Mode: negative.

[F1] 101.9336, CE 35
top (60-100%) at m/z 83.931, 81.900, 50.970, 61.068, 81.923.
Likely inorganic or metal-containing ion. (p = 0.65). tR 9.2 min.

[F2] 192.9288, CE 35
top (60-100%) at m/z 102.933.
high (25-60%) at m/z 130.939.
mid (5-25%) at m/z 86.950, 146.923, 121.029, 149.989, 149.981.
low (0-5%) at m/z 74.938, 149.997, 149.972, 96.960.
Likely inorganic or metal-containing ion. (p = 0.80). tR 9.2 min.

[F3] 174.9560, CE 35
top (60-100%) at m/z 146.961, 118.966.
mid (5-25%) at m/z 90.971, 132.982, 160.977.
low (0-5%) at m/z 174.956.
Reads as calcium adduct ion (CaC3H3O6-). (p = 0.89). tR 9.2 min.

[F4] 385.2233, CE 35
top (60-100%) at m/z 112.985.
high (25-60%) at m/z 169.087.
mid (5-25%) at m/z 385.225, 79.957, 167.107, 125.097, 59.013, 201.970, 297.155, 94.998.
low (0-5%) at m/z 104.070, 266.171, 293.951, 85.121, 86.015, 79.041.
Ion formula probably C20H33O7-. This scan alone may not settle the call. Much of the strong signal is not assigned to this ion. tR 9.2 min.

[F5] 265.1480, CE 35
top (60-100%) at m/z 96.960 [HO4S- (loss of C12H24)].
high (25-60%) at m/z 265.148 [C12H25O4S- precursor].
mid (5-25%) at m/z 79.957, 61.988.
[M-H]- of C12H26O4S; probably Dodecyl sulfate, CCCCCCCCCCCCOS(=O)(=O)O or a near isomer. Likely class: Organic sulfuric acids and derivatives. (p = 0.73). tR 9.2 min.
Ranked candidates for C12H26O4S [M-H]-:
Dodecyl sulfate, CCCCCCCCCCCCOS(=O)(=O)O (0.73)
not listed (0.27)

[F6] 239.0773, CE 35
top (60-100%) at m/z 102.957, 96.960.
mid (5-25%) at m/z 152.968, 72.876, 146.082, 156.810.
Ion formula C8H15O8-; adduct and structure open. This scan alone may not settle the call. Much of the strong signal is not assigned to this ion. tR 9.2 min.

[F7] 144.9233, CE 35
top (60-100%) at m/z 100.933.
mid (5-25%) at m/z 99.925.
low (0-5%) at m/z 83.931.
Likely inorganic or metal-containing ion. (p = 0.80). tR 9.2 min.

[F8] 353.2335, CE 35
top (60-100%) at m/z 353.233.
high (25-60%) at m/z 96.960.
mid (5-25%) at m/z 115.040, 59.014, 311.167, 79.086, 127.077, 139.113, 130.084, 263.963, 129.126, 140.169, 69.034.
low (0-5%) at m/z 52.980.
Ion formula probably C20H33O5-. tR 9.2 min.

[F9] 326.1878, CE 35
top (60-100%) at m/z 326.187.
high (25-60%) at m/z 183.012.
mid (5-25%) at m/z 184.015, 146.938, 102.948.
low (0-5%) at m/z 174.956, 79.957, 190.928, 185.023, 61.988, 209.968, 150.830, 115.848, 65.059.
Ion formula C18H29O3S-; adduct and structure open. The selected precursor is its M+1 isotope peak. tR 9.2 min.

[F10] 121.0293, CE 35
top (60-100%) at m/z 121.029 [C7H5O2- precursor].
high (25-60%) at m/z 92.026 [C6H4O-•].
mid (5-25%) at m/z 93.034 [C6H5O- (loss of CO)], 75.008, 51.077, 61.984.
Tentatively 4-hydroxybenzaldehyde, O=Cc1ccc(O)cc1 or a related isomer (C7H6O2, [M-H]-). Likely class: Organooxygen compounds. (p = 0.63). tR 9.2 min.
Ranked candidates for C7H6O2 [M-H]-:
4-hydroxybenzaldehyde, O=Cc1ccc(O)cc1 (0.49)
3-Hydroxybenzaldehyde, O=Cc1cccc(O)c1 (0.18)
3-(hydroxymethylidene)cyclopenta-1,4-diene-1-carbaldehyde, O=CC1=CC(=CO)C=C1 (0.04)
not listed (0.29)

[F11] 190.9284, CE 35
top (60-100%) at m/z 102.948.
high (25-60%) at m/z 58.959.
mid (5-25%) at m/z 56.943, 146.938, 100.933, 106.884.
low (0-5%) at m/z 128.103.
Likely inorganic or metal-containing ion. (p = 0.80). tR 9.2 min.

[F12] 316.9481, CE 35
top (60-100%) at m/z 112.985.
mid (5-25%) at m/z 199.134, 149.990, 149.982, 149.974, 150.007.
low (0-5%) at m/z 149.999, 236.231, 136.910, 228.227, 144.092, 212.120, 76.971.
Likely inorganic or metal-containing ion. (p = 0.80). tR 9.2 min.

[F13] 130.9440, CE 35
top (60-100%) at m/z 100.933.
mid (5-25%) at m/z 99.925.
Likely inorganic or metal-containing ion. (p = 0.80). tR 9.2 min.

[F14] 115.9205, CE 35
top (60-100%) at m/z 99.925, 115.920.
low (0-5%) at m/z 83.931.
Likely inorganic or metal-containing ion. This scan alone may not settle the call. (p = 0.78). tR 9.2 min.

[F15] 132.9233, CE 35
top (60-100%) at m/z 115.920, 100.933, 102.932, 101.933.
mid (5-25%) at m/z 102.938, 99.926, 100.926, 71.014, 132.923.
Likely inorganic or metal-containing ion. (p = 0.80). tR 9.2 min.

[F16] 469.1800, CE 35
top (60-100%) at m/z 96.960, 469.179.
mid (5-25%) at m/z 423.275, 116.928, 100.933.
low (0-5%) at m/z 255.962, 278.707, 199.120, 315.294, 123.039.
Ranked ion formulas (unconfirmed): C25H29N2O5S- (34% of fragment height). tR 9.2 min.

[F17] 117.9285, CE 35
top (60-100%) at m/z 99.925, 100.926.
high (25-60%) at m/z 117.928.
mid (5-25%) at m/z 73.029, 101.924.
Likely inorganic or metal-containing ion. (p = 0.80). tR 9.2 min.

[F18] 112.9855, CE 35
top (60-100%) at m/z 68.995 [CF3- (loss of CO2)].
low (0-5%) at m/z 84.990 [CF3O- (loss of CO)].
[M-H]- of C2HF3O2, probably Trifluoroacetic acid, O=C(O)C(F)(F)F. Likely class: Carboxylic acids and derivatives. (p = 0.78). tR 9.3 min.
Ranked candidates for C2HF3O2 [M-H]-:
Trifluoroacetic acid, O=C(O)C(F)(F)F (0.78)
not listed (0.22)

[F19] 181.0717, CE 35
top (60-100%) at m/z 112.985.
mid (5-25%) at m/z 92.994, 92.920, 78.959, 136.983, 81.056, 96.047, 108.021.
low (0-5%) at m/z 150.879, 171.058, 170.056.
Ion formula probably C6H13O6-. Much of the strong signal is not assigned to this ion. tR 9.3 min.

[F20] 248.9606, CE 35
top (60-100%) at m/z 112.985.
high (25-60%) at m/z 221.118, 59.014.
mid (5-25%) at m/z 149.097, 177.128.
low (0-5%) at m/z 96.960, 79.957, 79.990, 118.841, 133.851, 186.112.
Reads as salt cluster ion (C4H2O6F3Na2-). (p = 0.97) The spectrum may be mixed. tR 9.3 min.

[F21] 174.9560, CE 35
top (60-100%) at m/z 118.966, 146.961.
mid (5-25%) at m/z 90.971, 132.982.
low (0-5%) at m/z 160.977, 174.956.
Reads as calcium adduct ion (CaC3H3O6-). (p = 0.89). tR 9.3 min.

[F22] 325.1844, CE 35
top (60-100%) at m/z 325.184 [C18H29O3S- precursor].
high (25-60%) at m/z 183.012 [C8H7O3S- (loss of C10H22)].
mid (5-25%) at m/z 184.020 [C8H8O3S-•].
low (0-5%) at m/z 197.027 [C9H9O3S- (loss of C9H20)], 100.933.
Tentatively 4-dodecan-6-ylbenzenesulfonic acid, CCCCCCC(CCCCC)c1ccc(S(=O)(=O)O)cc1 or a related isomer (C18H30O3S, [M-H]-). Likely class: Benzene and substituted derivatives. (p = 0.52). tR 9.3 min.
Ranked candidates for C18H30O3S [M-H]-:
4-dodecan-3-ylbenzenesulfonic acid, CCCCCCCCCC(CC)c1ccc(S(=O)(=O)O)cc1 (0.30)
4-dodecan-2-ylbenzenesulfonic acid, CCCCCCCCCCC(C)c1ccc(S(=O)(=O)O)cc1 (0.09)
4-dodecan-6-ylbenzenesulfonic acid, CCCCCCC(CCCCC)c1ccc(S(=O)(=O)O)cc1 (0.03)
4-(4,6,8-trimethylnonan-3-yl)benzenesulfonic acid, CCC(c1ccc(S(=O)(=O)O)cc1)C(C)CC(C)CC(C)C (0.03)
not listed (0.55)

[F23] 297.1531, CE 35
top (60-100%) at m/z 297.153 [C16H25O3S- precursor].
high (25-60%) at m/z 183.012 [C8H7O3S- (loss of C8H18)].
mid (5-25%) at m/z 189.128 [C13H17O- (loss of C3H8O2S)], 251.129, 184.020 [C8H8O3S-•].
low (0-5%) at m/z 59.013 [C2H3O2-], 96.960, 221.118 [C13H17O3- (loss of C3H8S)], 197.028, 132.058, 79.957.
Tentatively 4-decan-3-ylbenzenesulfonic acid, CCCCCCCC(CC)c1ccc(S(=O)(=O)O)cc1 or a related isomer (C16H26O3S, [M-H]-). Likely class: Benzene and substituted derivatives. (p = 0.50). tR 9.3 min.
Ranked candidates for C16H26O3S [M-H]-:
4-decan-3-ylbenzenesulfonic acid, CCCCCCCC(CC)c1ccc(S(=O)(=O)O)cc1 (0.04)
C10-LAS, CCCCCCC(CCC)c1ccc(S(=O)(=O)O)cc1 (0.04)
4-decan-2-ylbenzenesulfonic acid, CCCCCCCCC(C)c1ccc(S(=O)(=O)O)cc1 (0.03)
not listed (0.89)

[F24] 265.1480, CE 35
top (60-100%) at m/z 96.960 [HO4S- (loss of C12H24)].
high (25-60%) at m/z 265.148 [C12H25O4S- precursor].
mid (5-25%) at m/z 79.957.
low (0-5%) at m/z 61.988.
[M-H]- of C12H26O4S; probably Dodecyl sulfate, CCCCCCCCCCCCOS(=O)(=O)O or a near isomer. Likely class: Organic sulfuric acids and derivatives. (p = 0.74). tR 9.3 min.
Ranked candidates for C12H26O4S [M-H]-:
Dodecyl sulfate, CCCCCCCCCCCCOS(=O)(=O)O (0.74)
not listed (0.26)

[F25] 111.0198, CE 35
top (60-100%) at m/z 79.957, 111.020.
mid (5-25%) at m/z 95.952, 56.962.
Ion formula probably C4H3N2O2-. This scan alone may not settle the call. tR 9.3 min.

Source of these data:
Organism: Homo sapiens
Instrument: Thermo Fusion Tribrid Orbitrap
Sample: material: colon biopsy; treatment: before FMT-AID; clinical group: ulcerative colitis; chromatography: Reversed phase; ACQUITY UPLC CSH C18 (100 x 1 mm, 1.7 um); factor: Pre-FMT; sample source: Biopsy
Data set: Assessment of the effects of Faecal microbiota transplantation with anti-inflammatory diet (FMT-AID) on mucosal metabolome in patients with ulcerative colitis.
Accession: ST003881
